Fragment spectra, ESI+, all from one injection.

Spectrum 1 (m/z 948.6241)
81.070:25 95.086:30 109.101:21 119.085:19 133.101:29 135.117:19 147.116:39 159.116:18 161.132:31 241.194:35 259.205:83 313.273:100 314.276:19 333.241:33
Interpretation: Low-mass fragments fit 135.117 C10H15+, 133.101 C10H13+, 119.085 C9H11+, 109.101 C8H13+, 95.086 C7H11+, 81.070 C6H9+. No confident formula. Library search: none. Eluted at 3692 s.

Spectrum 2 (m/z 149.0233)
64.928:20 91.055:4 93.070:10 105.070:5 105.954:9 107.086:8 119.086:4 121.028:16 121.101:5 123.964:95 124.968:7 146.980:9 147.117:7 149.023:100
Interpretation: Best ion formula, uncertain: C8H5O3+. Eluted at 3694 s.

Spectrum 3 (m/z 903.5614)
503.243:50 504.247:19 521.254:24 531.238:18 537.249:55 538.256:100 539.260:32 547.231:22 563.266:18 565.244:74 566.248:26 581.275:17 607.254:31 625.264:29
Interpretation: Tentatively C=Cc1c(C)c2cc3nc(c4c5nc(cc6[nH]c(cc1[nH]2)c(C)c6CC)C(C)=C5C(=O)OC4(O)C(=O)OC)C(CCC(=O)OCC=C(C)CCCC(C)CCCC(C)CCCC(C)C)C3C or a related isomer (C55H74N4O7, [M+H]+). Likely class: Tetrapyrroles and derivatives. (p = 0.58). Eluted at 3697 s.
Structure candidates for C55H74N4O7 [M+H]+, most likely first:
C=Cc1c(C)c2cc3nc(c4c5nc(cc6[nH]c(cc1[nH]2)c(C)c6CC)C(C)=C5C(=O)OC4(O)C(=O)OC)C(CCC(=O)OCC=C(C)CCCC(C)CCCC(C)CCCC(C)C)C3C 0.58
other 0.42
Peak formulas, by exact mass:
581.275 C34H37N4O5+
565.244 C33H33N4O5+
563.266 C34H35N4O4+
547.231 C30H33N3O7+•
538.256 C29H36N3O7+
537.249 C32H33N4O4+

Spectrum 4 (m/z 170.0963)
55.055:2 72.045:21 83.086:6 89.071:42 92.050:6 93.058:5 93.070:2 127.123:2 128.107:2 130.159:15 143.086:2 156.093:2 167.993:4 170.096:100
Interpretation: The ion is C12H12N+. Eluted at 3698 s.

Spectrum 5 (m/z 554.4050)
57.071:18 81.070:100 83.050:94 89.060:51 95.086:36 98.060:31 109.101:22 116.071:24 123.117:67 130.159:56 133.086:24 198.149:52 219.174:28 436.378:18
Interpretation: C31H56NO7+; most likely C31H55NO7 as [M+H]+. No structure assigned. (p = 0.90). Eluted at 3702 s.
Peak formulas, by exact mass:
436.378 C27H50NO3+ (C4H6O4 lost)
219.174 C15H23O+
198.149 C11H20NO2+
130.159 C8H20N+
123.117 C9H15+
116.071 C5H10NO2+
109.101 C8H13+
98.060 C5H8NO+
95.086 C7H11+
83.050 C5H7O+
81.070 C6H9+
57.071 C4H9+

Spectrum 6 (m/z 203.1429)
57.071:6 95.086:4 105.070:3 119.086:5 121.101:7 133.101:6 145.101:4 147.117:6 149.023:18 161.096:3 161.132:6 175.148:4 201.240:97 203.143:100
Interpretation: Best ion formula, uncertain: C14H19O+. Some main peaks are unassigned, so the spectrum may be mixed. Eluted at 3692 s.

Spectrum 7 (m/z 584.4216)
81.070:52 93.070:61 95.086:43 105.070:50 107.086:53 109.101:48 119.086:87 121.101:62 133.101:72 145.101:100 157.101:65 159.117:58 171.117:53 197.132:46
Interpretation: Low-mass fragments fit 171.117 C13H15+, 159.117 C12H15+, 157.101 C12H13+, 145.101 C11H13+, 133.101 C10H13+, 121.101 C9H13+, 119.086 C9H11+, 109.101 C8H13+, 107.086 C8H11+, 105.070 C8H9+, 95.086 C7H11+, 93.070 C7H9+, 81.070 C6H9+. No confident formula. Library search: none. Eluted at 3694 s.

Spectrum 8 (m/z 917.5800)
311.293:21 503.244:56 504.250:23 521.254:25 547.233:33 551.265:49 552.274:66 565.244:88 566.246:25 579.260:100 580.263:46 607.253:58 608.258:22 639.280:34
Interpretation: No confident formula. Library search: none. Eluted at 3699 s.

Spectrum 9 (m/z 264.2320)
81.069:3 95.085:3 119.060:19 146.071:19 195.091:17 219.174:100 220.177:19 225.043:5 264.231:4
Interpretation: Best ion formula, uncertain: C17H30NO+. Likely class: Benzene and substituted derivatives. (p = 0.75). Eluted at 3699 s.
Peak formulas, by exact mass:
264.231 C17H30NO+ (precursor)
219.174 C15H23O+ (C2H7N lost)

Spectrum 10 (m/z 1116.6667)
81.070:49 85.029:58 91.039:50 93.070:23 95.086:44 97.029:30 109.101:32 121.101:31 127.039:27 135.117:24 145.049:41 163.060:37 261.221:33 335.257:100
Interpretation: Low-mass fragments fit 135.117 C10H15+, 127.039 C6H7O3+, 121.101 C9H13+, 109.101 C8H13+, 97.029 C5H5O2+, 95.086 C7H11+, 93.070 C7H9+, 91.039 C3H7O3+, 85.029 C4H5O2+, 81.070 C6H9+. No confident formula. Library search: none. Eluted at 3698 s.

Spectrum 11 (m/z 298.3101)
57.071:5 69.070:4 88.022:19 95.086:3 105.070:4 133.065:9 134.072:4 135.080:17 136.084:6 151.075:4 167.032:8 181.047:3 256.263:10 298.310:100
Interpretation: Mass differences fit C3H6 to 256.263. Low-mass fragments fit 95.086 C7H11+, 69.070 C5H9+. No confident formula. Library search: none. Eluted at 3694 s.

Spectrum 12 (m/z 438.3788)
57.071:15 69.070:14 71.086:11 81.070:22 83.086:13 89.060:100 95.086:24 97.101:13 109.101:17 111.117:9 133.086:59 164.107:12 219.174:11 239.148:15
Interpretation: Low-mass fragments fit 133.086 C6H13O3+, 111.117 C8H15+, 109.101 C8H13+, 97.101 C7H13+, 95.086 C7H11+, 89.060 C4H9O2+, 83.086 C6H11+, 81.070 C6H9+, 71.086 C5H11+, 69.070 C5H9+. No confident formula. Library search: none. Eluted at 3695 s.

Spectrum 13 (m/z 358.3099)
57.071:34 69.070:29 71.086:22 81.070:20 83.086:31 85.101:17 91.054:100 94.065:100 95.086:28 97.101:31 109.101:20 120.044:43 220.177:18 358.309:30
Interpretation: C24H40NO+; most likely C24H39NO as [M+H]+. No structure assigned. (p = 0.77). Eluted at 3691 s.
Peak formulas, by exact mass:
358.309 C24H40NO+ (precursor)
120.044 C7H6NO+
109.101 C8H13+
97.101 C7H13+
95.086 C7H11+
94.065 C6H8N+
91.054 C7H7+
85.101 C6H13+
83.086 C6H11+
81.070 C6H9+
71.086 C5H11+
69.070 C5H9+
57.071 C4H9+

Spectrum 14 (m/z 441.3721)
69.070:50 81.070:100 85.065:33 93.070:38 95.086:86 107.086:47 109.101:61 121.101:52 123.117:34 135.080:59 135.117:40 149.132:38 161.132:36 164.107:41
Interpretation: C30H49O2+; most likely C30H48O2 as [M+H]+. No structure assigned. (p = 0.74). Eluted at 3694 s.
Peak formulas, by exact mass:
161.132 C12H17+
149.132 C11H17+
135.117 C10H15+
135.080 C9H11O+
123.117 C9H15+
121.101 C9H13+
109.101 C8H13+
107.086 C8H11+
95.086 C7H11+
93.070 C7H9+
85.065 C5H9O+
81.070 C6H9+
69.070 C5H9+

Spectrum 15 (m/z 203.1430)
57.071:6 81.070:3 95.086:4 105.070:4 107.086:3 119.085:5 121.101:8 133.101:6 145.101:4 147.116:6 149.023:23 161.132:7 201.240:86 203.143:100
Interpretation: Best ion formula, uncertain: C14H19O+. Eluted at 3703 s.

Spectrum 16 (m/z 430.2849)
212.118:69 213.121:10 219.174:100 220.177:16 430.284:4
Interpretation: Best ion formula, uncertain: C28H36N3O+. (p = 0.63). Eluted at 3701 s.
Structure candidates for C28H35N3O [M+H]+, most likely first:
CC(C)(C)c1cc(CNC(=Nc2ccccc2)Nc2ccccc2)cc(C(C)(C)C)c1O (in silico) 0.13
other 0.87
Peak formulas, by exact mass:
430.284 C28H36N3O+ (precursor)
219.174 C15H23O+
212.118 C13H14N3+

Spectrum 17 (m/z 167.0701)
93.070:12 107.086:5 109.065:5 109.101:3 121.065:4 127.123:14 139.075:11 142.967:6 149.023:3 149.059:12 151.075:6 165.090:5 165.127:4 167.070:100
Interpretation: C9H11O3+; most likely C9H10O3 as [M+H]+. No structure assigned. (p = 0.78). Eluted at 3699 s.
Peak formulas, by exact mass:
167.070 C9H11O3+ (precursor)
149.059 C9H9O2+ (H2O lost)
139.075 C8H11O2+ (CO lost)
121.065 C8H9O+ (CH2O2 lost)
109.065 C7H9O+ (C2H2O2 lost)
93.070 C7H9+ (C2H2O3 lost)

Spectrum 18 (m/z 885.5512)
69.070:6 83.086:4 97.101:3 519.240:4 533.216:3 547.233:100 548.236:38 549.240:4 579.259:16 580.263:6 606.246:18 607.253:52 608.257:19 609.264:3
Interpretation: Best ion formula, uncertain: C55H73N4O6+. (p = 0.69). Eluted at 3701 s.
Structure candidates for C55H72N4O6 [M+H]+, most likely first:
Pheophytin-b, C=Cc1c(C)c2cc3nc(c4c5[nH]c(cc6nc(cc1[nH]2)C(C=O)=C6CC)c(C)c5C(=O)C4C(=O)OC)C(CCC(=O)OCC=C(C)CCCC(C)CCCC(C)CCCC(C)C)C3C 0.34
other 0.66
Peak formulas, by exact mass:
606.246 C35H34N4O6+•
579.259 C34H35N4O5+
547.233 C33H31N4O4+
519.240 C32H31N4O3+
83.086 C6H11+
69.070 C5H9+

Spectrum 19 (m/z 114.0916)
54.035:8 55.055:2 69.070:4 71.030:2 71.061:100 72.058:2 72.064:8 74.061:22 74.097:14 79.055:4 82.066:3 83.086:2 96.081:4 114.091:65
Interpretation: C6H12NO+; most likely C6H11NO as [M+H]+. No structure assigned. Eluted at 3692 s.

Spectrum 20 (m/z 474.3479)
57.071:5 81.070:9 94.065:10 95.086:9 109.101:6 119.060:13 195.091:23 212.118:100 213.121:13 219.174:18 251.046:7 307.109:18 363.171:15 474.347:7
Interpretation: Low-mass fragments fit 119.060 C7H7N2+, 109.101 C8H13+, 95.086 C7H11+, 94.065 C6H8N+, 81.070 C6H9+. No confident formula. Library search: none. Eluted at 3702 s.

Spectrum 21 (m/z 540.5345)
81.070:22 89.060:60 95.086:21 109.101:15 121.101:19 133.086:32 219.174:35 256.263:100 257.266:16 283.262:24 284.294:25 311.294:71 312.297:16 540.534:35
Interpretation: Best ion formula, uncertain: C34H70NO3+. (p = 0.82). Eluted at 3699 s.
Peak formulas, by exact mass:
540.534 C34H70NO3+ (precursor)
256.263 C16H34NO+
219.174 C15H23O+
121.101 C9H13+
109.101 C8H13+
95.086 C7H11+
81.070 C6H9+

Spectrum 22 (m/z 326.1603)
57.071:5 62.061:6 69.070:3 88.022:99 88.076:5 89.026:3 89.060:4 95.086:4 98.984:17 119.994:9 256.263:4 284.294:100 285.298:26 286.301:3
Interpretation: C17H28NOS2+; most likely C17H27NOS2 as [M+H]+. No structure assigned. Some main peaks are unassigned, so the spectrum may be mixed. Eluted at 3698 s.

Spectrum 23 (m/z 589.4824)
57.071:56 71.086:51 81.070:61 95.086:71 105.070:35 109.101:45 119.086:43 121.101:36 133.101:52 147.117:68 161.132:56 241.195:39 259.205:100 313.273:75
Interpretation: C37H65O5+; most likely C37H64O5 as [M+H]+. No structure assigned. Likely class: Glycerolipids. This scan alone may not settle the call. (p = 0.85). Eluted at 3700 s.
Peak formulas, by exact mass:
259.205 C18H27O+
241.195 C18H25+
161.132 C12H17+
147.117 C11H15+
133.101 C10H13+
121.101 C9H13+
119.086 C9H11+
109.101 C8H13+
105.070 C8H9+
95.086 C7H11+
81.070 C6H9+
71.086 C5H11+
57.071 C4H9+

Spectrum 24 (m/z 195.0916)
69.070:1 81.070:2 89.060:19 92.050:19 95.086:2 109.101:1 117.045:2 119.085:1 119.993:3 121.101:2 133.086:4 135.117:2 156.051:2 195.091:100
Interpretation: Best ion formula, uncertain: C13H11N2+. Possibly formed in the source. Eluted at 3695 s.

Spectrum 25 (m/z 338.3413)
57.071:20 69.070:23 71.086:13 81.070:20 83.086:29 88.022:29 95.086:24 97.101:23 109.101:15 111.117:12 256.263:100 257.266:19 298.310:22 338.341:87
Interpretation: C22H44NO+; most likely C22H43NO as [M+H]+. No structure assigned. (p = 0.75). Eluted at 3702 s.
Peak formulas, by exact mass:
338.341 C22H44NO+ (precursor)
256.263 C16H34NO+ (C6H10 lost)
111.117 C8H15+
109.101 C8H13+
97.101 C7H13+
95.086 C7H11+
83.086 C6H11+
81.070 C6H9+
71.086 C5H11+
69.070 C5H9+
57.071 C4H9+

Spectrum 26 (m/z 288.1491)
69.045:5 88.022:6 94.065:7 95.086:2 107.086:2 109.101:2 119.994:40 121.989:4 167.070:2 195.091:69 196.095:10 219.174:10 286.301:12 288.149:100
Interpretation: Tentatively Triphenylguanidine, c1ccc(N=C(Nc2ccccc2)Nc2ccccc2)cc1 or a related isomer (C19H17N3, [M+H]+). Eluted at 3692 s.

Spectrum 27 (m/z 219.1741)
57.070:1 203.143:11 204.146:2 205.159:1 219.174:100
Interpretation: C15H23O+; most likely C15H22O as [M+H]+. No structure assigned. (p = 0.77). Eluted at 3693 s.
Peak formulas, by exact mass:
219.174 C15H23O+ (precursor)
205.159 C14H21O+ (CH2 lost)
203.143 C14H19O+ (CH4 lost)
57.070 C4H9+ (C11H14O lost)

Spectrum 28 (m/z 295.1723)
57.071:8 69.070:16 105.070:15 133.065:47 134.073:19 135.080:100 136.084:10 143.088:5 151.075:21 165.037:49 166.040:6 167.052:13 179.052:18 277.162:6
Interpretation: Best ion formula, uncertain: C17H27O2S+. (p = 0.79). Eluted at 3697 s.
Peak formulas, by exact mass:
277.162 C17H25OS+ (H2O lost)
179.052 C10H11OS+ (C7H16O lost)
167.052 C9H11OS+ (C8H16O lost)
165.037 C9H9OS+ (C8H18O lost)
151.075 C9H11O2+ (C8H16S lost)
143.088 C8H15S+ (C9H12O2 lost)
135.080 C9H11O+ (C8H16OS lost)
134.073 C9H10O+•
133.065 C9H9O+ (C8H18OS lost)
105.070 C8H9+ (C9H18O2S lost)
69.070 C5H9+
57.071 C4H9+

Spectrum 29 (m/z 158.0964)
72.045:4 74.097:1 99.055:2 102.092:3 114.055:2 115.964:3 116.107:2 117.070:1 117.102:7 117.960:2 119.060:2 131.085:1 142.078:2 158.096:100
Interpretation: Best ion formula, uncertain: C11H12N+. The call may need more than this one scan. Eluted at 3703 s.

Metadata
Sample origin: Nelumbo nucifera
MS platform: Q Exactive
Study design: Lotus leaf (Nelumbinis Folium) was analysed by LC-MS/MS for a GNPS molecular networking workshop.
Material: leaf
Method: Q Exactive
Project: Workshop molecular network
